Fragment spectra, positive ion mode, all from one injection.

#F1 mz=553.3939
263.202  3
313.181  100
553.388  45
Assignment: Ion formula probably C30H58NaO5S+. This scan alone may not settle the call. Estimated probability 0.69. RT 5.9 min.
Candidates for C30H58O5S [M+Na]+, with the chance of each: Didodecyl 3,3'-sulphinylbispropionate, CCCCCCCCCCCCOC(=O)CC[S+]([O-])CCC(=O)OCCCCCCCCCCCC: 24%; not listed: 76%

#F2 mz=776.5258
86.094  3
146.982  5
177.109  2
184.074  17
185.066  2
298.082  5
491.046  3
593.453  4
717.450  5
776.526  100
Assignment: Ion formula probably C44H75NO8P+. This scan alone may not settle the call. RT 5.9 min.

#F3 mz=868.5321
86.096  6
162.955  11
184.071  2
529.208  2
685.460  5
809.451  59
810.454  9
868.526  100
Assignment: Losses from the precursor: C3H9N to 809.451. By mass alone: 86.096 C5H12N+. RT 5.9 min.

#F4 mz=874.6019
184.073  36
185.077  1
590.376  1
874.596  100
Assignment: Probably PC 42:8;O, C50H84NO9P, as [M+H]+. Estimated probability 0.72. RT 6.1 min.

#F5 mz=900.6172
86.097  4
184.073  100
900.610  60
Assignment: Ion formula probably C52H87NO9P+. Estimated probability 0.71. RT 6.2 min.

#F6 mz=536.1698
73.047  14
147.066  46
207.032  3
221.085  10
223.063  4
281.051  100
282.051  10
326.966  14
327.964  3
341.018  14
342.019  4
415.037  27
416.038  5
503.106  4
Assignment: Likely siloxane background ion. Estimated probability 0.95. RT 6.2 min.

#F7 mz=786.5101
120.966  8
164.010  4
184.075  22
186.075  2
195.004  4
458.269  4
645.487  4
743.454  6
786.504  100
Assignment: Losses from the precursor: C2H8NO4P to 645.487. Fragment formulas: 195.004 C3H9NaO6P+, 186.075 C6H13NNaO4+, 184.075 C12H10NO+. Ion formula probably C43H74NNaO8P+. Estimated probability 0.77. RT 6.2 min.

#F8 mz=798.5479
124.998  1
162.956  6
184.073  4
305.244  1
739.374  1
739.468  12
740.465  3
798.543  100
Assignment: Losses from the precursor: C3H9N to 739.468. Assigned ions: 740.465 C38H72KNO8P+, 739.468 C39H73KO8P+, 162.956 C2H5KO4P+. Probably PC 34:1, C42H82NO8P, as [M+K]+. Estimated probability 0.74. RT 6.5 min.

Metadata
Acquired on: 6560 Q-TOF LC/MS
Study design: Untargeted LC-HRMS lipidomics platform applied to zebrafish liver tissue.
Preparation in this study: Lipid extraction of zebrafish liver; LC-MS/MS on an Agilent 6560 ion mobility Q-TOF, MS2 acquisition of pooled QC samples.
Sample: run type: pooled QC
Study: Lipidomics of zebrafish liver tissues
